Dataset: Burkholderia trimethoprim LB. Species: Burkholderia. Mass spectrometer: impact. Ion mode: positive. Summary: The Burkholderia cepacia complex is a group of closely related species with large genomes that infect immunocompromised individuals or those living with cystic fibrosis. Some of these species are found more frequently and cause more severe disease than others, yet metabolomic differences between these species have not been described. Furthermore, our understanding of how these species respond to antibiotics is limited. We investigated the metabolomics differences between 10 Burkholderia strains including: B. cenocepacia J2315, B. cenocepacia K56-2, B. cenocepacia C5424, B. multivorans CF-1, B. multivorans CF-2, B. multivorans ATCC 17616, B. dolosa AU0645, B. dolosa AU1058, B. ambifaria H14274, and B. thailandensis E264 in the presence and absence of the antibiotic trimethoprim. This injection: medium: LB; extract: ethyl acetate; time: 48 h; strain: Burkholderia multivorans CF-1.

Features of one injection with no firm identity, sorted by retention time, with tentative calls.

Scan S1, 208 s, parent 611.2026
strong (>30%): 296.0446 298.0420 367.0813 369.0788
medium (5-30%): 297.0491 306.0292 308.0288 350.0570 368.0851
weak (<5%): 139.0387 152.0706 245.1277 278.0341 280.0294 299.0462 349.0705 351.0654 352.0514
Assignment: Formula candidates: C22H35N4O16+, score 0.09.

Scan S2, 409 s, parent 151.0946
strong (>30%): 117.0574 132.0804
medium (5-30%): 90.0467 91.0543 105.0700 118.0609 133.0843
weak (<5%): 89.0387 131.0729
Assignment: Ion C9H12NO+, likely [M+H]+ of C9H11NO; structure open. The selected precursor is its M+1 isotope peak.

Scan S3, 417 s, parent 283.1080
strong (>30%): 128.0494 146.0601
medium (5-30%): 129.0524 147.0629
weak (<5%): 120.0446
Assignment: Ion C16H15N2O3+, likely [M+H]+ of C16H14N2O3; structure open.
Peak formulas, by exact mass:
- 146.0601 C9H8NO+
- 128.0494 C9H6N+
- 120.0446 C7H6NO+

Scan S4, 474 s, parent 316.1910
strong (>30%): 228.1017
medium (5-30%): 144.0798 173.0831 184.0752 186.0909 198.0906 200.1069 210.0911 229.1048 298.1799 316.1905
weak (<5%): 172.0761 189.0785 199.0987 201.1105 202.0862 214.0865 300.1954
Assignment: Ion C19H26NO3+, likely [M+H]+ of C19H25NO3; structure open.
Peak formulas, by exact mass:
- 316.1905 C19H26NO3+ precursor
- 298.1799 C19H24NO2+ loss of H2O
- 228.1017 C14H14NO2+ loss of C5H12O
- 200.1069 C13H14NO+
- 198.0906 C13H12NO+
- 186.0909 C12H12NO+
- 184.0752 C12H10NO+
- 173.0831 C11H11NO+•
- 144.0798 C10H10N+

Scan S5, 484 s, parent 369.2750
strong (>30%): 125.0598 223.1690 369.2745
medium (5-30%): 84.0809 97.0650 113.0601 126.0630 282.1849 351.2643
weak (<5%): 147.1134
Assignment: Ion C20H37N2O4+, likely [M+H]+ of C20H36N2O4; structure open.
Peak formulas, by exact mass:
- 369.2745 C20H37N2O4+ precursor
- 351.2643 C20H35N2O3+ loss of H2O
- 223.1690 C14H23O2+
- 147.1134 C6H15N2O2+
- 125.0598 C7H9O2+
- 113.0601 C6H9O2+
- 97.0650 C6H9O+
- 84.0809 C5H10N+

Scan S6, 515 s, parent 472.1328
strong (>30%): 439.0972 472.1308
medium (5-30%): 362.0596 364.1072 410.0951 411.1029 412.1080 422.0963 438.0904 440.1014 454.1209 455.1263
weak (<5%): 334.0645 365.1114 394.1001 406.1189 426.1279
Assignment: Formula candidates: C20H21F3N3O7+, score 0.08. Losses from the precursor: CH2O2 to 426.1279.

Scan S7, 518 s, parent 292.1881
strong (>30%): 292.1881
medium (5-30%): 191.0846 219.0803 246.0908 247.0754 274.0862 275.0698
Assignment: Composition C15H27NNaO3+; not identified further. Another ion of the same compound would help confirm this.

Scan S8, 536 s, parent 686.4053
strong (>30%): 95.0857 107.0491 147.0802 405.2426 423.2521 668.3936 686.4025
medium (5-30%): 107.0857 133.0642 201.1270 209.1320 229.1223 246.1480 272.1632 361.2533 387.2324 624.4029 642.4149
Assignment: Formula candidates: C42H56NO7+, score 0.37. Losses from the precursor: H2O to 668.3936, CO2 to 642.4149. By mass alone: 107.0857 C8H11+, 107.0491 C7H7O+, 95.0857 C7H11+.

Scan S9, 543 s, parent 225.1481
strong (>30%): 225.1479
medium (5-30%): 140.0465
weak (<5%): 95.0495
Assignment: Ion C13H21O3+, likely [M+H]+ of C13H20O3; structure open. Class: Pyrans.
Peak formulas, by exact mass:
- 225.1479 C13H21O3+ precursor
- 140.0465 C7H8O3+•
- 95.0495 C6H7O+

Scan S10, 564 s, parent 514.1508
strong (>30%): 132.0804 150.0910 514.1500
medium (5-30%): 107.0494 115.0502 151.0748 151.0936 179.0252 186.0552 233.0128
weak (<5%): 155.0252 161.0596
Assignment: By mass alone: 150.0910 C9H12NO+, 132.0804 C9H10N+, 115.0502 C4H7N2O2+, 107.0494 C7H7O+.

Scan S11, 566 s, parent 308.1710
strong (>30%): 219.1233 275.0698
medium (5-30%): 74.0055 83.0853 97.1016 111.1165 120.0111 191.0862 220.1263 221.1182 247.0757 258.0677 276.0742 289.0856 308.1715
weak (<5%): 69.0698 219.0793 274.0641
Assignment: Best ion formula, uncertain: C14H30NO2S2+.
Peak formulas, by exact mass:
- 308.1715 C14H30NO2S2+ precursor
- 219.1233 C11H23S2+ loss of C3H7NO2
- 120.0111 C3H6NO2S+
- 111.1165 C8H15+
- 97.1016 C7H13+
- 83.0853 C6H11+
- 74.0055 C2H4NS+
- 69.0698 C5H9+

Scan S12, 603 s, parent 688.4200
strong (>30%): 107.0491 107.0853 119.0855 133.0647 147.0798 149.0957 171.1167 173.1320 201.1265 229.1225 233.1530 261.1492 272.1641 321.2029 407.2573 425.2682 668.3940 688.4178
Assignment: Best ion formula, uncertain: C42H58NO7+.
Peak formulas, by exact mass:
- 688.4178 C42H58NO7+ precursor
- 425.2682 C27H37O4+
- 407.2573 C27H35O3+
- 272.1641 C17H22NO2+
- 261.1492 C16H21O3+
- 233.1530 C15H21O2+
- 229.1225 C15H17O2+
- 201.1265 C14H17O+
- 173.1320 C13H17+
- 171.1167 C13H15+
- 149.0957 C10H13O+
- 147.0798 C10H11O+
- 133.0647 C9H9O+
- 119.0855 C9H11+
- 107.0853 C8H11+
- 107.0491 C7H7O+

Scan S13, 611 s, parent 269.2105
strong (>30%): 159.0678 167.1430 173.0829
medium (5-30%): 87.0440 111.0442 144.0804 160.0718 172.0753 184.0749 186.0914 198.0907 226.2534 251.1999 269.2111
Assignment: Losses from the precursor: H2O to 251.1999. By mass alone: 167.1430 C11H19O+, 111.0442 C6H7O2+, 87.0440 C4H7O2+.

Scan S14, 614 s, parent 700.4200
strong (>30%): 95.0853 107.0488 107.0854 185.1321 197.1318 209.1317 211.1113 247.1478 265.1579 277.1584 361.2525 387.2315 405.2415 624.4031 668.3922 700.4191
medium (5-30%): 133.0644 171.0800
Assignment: Formula candidates: C43H58NO7+, score 0.35. Losses from the precursor: CH4O to 668.3922. By mass alone: 107.0854 C8H11+, 107.0488 C7H7O+, 95.0853 C7H11+.

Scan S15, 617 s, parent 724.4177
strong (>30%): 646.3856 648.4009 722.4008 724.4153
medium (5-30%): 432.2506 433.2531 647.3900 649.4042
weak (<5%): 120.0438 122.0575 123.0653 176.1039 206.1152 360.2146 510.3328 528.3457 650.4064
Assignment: Formula candidates: C43H59NNaO7+, score 0.13.

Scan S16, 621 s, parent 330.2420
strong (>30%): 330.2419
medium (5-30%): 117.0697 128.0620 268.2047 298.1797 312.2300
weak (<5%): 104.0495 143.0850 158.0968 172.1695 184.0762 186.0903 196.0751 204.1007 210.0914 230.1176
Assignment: By mass alone: 172.1695 C10H22NO+, 158.0968 C11H12N+, 143.0850 C11H11+, 117.0697 C9H9+, 104.0495 C7H6N+.

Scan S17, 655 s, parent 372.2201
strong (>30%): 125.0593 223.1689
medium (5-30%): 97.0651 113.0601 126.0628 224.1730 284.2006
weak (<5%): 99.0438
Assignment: Formula candidates: C19H34NO4S+, score 0.79. Top candidate: [M+H]+ of C19H33NO4S. If C19H34NO4S+: assigned ions: 284.2006 C19H26NO+, 223.1689 C14H23O2+, 125.0593 C7H9O2+, 113.0601 C6H9O2+, 99.0438 C5H7O2+, 97.0651 C6H9O+.

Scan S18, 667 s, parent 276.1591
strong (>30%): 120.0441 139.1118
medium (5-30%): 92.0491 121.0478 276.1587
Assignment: Best ion formula, uncertain: C16H22NO3+.
Peak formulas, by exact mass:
- 276.1587 C16H22NO3+ precursor
- 139.1118 C9H15O+
- 120.0441 C7H6NO+
- 92.0491 C6H6N+

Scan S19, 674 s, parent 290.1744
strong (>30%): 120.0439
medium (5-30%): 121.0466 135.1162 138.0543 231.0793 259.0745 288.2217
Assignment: Best ion formula, uncertain: C17H24NO3+.
Peak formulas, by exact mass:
- 138.0543 C7H8NO2+
- 135.1162 C10H15+
- 120.0439 C7H6NO+

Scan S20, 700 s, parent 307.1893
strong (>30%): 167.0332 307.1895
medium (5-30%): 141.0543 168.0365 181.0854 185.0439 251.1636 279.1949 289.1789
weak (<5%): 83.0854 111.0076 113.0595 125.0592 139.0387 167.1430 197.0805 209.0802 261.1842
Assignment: Ion C18H27O4+, likely [M+H]+ of C18H26O4; structure open.
Chance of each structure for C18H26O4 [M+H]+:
- 1-(2-hydroxy-5-propanoylfuran-3-yl)-2-methyldec-2-en-1-one, CCCCCCCC=C(C)C(=O)c1cc(C(=O)CC)oc1O, p=20%
- Iso-malleicyprol, CCCCCCCC=C(C)C(=O)c1cc(C2(O)CC2)oc1O, p=17%
- other, p=63%
Peak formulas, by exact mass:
- 307.1895 C18H27O4+ precursor
- 289.1789 C18H25O3+ loss of H2O
- 279.1949 C17H27O3+ loss of CO
- 261.1842 C17H25O2+ loss of CH2O2
- 251.1636 C15H23O3+ loss of C3H4O
- 181.0854 C10H13O3+
- 167.0332 C8H7O4+
- 141.0543 C7H9O3+

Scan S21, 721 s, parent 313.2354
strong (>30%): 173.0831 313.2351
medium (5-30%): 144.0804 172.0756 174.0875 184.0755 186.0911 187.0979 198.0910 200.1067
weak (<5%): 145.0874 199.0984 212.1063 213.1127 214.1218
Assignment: Ion C21H30NO+, likely [M+H]+ of C21H29NO; structure open. Class: Quinolines and derivatives. The selected precursor is its M+1 isotope peak.

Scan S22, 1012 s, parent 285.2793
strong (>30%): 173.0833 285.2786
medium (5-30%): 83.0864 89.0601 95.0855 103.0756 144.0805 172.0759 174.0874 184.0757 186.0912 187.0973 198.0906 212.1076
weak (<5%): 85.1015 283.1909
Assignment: Best ion formula, uncertain: C18H37O2+.
